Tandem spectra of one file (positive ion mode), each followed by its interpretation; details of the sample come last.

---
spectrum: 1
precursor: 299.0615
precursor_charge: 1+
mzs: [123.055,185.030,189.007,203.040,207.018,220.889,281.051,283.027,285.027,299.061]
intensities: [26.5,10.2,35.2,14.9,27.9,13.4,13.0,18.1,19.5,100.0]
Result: Mass differences fit H2O to 281.051. Eluted at 89 s.

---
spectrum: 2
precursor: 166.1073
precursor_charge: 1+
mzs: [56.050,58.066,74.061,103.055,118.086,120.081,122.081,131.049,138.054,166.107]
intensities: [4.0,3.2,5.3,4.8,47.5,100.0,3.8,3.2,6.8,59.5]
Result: Tentative composition C6H16NO4+. This spectrum alone may not be enough to confirm it. Eluted at 85 s.

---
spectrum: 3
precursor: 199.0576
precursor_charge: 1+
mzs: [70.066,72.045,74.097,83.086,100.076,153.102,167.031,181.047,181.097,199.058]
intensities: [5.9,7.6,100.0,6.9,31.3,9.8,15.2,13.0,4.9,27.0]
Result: Tentative composition C7H12NaO5+. Much of the strong signal is not assigned to this ion. Eluted at 76 s.

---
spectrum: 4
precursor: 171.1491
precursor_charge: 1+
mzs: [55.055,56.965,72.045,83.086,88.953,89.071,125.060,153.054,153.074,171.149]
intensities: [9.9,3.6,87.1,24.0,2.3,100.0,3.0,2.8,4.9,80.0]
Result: C9H19N2O+; most likely C9H18N2O as [M+H]+. No structure assigned. Estimated probability 0.89. Eluted at 83 s.
Possible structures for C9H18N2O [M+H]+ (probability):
3-Cyclohexyl-1,1-dimethylurea, CN(C)C(=O)NC1CCCCC1: 0.28
none of these: 0.72
Peaks:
55.055 = C4H7+
72.045 = C3H6NO+ loss of C6H13N
83.086 = C6H11+ loss of C3H8N2O
89.071 = C3H9N2O+ loss of C6H10
171.149 = C9H19N2O+ (precursor)

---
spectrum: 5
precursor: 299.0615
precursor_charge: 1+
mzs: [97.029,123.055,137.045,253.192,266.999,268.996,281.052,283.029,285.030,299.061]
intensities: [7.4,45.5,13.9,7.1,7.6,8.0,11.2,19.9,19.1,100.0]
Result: Mass differences fit H2O to 281.052. Low-mass fragments fit 97.029 C5H5O2+. Eluted at 78 s.

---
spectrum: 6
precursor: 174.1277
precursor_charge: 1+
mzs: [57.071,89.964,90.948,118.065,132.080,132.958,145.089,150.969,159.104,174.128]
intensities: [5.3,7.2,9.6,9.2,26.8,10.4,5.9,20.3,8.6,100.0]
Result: [M+H]+ of C12H15N; best candidate, uncertain: 2,2,4-Trimethyl-1,2-dihydroquinoline, CC1=CC(C)(C)Nc2ccccc21. Eluted at 77 s.

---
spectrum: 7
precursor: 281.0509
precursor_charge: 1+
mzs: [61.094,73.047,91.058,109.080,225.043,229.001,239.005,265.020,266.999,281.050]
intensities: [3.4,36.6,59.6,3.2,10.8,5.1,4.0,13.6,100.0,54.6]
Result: Reads as siloxane background ion. Estimated probability 0.95. Eluted at 81 s.

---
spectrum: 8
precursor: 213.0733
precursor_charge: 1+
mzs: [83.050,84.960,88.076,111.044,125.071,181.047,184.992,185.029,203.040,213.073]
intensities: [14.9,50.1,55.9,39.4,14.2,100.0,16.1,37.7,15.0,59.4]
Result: Mass differences fit CH4O to 181.047. Low-mass fragments fit 83.050 C5H7O+. Eluted at 82 s.

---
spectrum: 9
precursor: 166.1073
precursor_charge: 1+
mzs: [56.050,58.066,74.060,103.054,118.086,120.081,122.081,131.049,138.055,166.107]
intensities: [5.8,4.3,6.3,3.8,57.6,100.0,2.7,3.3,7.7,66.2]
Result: Tentative composition C6H16NO4+. This spectrum alone may not be enough to confirm it. Eluted at 90 s.

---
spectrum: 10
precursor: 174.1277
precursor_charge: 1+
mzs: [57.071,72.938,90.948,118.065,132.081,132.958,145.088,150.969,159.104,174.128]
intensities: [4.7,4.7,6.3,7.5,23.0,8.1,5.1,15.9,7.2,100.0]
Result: [M+H]+ of C12H15N; best candidate, uncertain: 2,2,4-Trimethyl-1,2-dihydroquinoline, CC1=CC(C)(C)Nc2ccccc21. Estimated probability 0.68. Eluted at 90 s.
Possible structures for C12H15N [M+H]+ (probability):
2,2,4-Trimethyl-1,2-dihydroquinoline, CC1=CC(C)(C)Nc2ccccc21: 0.68
none of these: 0.32
Peaks:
57.071 = C4H9+
118.065 = C8H8N+ loss of C4H8
132.081 = C9H10N+ loss of C3H6
145.088 = C10H11N+•
159.104 = C11H13N+•
174.128 = C12H16N+ (precursor)

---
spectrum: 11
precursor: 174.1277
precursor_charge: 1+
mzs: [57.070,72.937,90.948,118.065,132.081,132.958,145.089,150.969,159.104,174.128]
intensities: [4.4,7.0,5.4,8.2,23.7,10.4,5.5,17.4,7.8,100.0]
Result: [M+H]+ of C12H15N; best candidate, uncertain: 2,2,4-Trimethyl-1,2-dihydroquinoline, CC1=CC(C)(C)Nc2ccccc21. Estimated probability 0.68. Eluted at 83 s.
Possible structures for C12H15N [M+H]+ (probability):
2,2,4-Trimethyl-1,2-dihydroquinoline, CC1=CC(C)(C)Nc2ccccc21: 0.68
none of these: 0.32
Peaks:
57.070 = C4H9+
118.065 = C8H8N+ loss of C4H8
132.081 = C9H10N+ loss of C3H6
145.089 = C10H11N+•
159.104 = C11H13N+•
174.128 = C12H16N+ (precursor)

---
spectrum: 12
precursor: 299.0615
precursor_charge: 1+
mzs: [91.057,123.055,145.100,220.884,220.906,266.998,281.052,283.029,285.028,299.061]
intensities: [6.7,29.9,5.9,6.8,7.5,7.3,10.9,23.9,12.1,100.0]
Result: Mass differences fit H2O to 281.052. Eluted at 83 s.

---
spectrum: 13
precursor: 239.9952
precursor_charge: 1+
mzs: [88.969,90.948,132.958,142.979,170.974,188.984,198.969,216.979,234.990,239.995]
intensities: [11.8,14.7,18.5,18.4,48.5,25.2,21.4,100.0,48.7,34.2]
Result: Reads as inorganic or metal-containing ion. Estimated probability 0.80. Eluted at 87 s.

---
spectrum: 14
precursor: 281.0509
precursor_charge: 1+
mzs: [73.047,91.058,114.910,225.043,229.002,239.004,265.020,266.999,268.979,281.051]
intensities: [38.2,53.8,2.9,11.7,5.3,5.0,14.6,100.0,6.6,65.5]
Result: Reads as siloxane background ion. Estimated probability 0.95. Eluted at 86 s.

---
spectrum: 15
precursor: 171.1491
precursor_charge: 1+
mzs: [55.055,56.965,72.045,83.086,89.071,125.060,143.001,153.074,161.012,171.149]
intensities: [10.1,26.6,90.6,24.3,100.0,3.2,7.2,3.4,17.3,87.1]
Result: C9H19N2O+; most likely C9H18N2O as [M+H]+. No structure assigned. Estimated probability 0.88. Eluted at 88 s.
Possible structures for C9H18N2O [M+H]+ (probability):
3-Cyclohexyl-1,1-dimethylurea, CN(C)C(=O)NC1CCCCC1: 0.27
none of these: 0.73
Peaks:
55.055 = C4H7+
72.045 = C3H6NO+ loss of C6H13N
83.086 = C6H11+ loss of C3H8N2O
89.071 = C3H9N2O+ loss of C6H10
171.149 = C9H19N2O+ (precursor)

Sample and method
Source: Botrytis cinerea
Acquired on: Q Exactive HF
Study design: Native metabolomics of exometabolomes from Bacillus subtilis, Botrytis cinerea and their co-culture, probed with Bacillus extracellular matrix proteins. The design compares the co-culture with each monoculture to study antagonism.
Run details: treatment: monoculture; method: native metabolomics, Q Exactive HF
Data set: 20220712- Native metabolomics
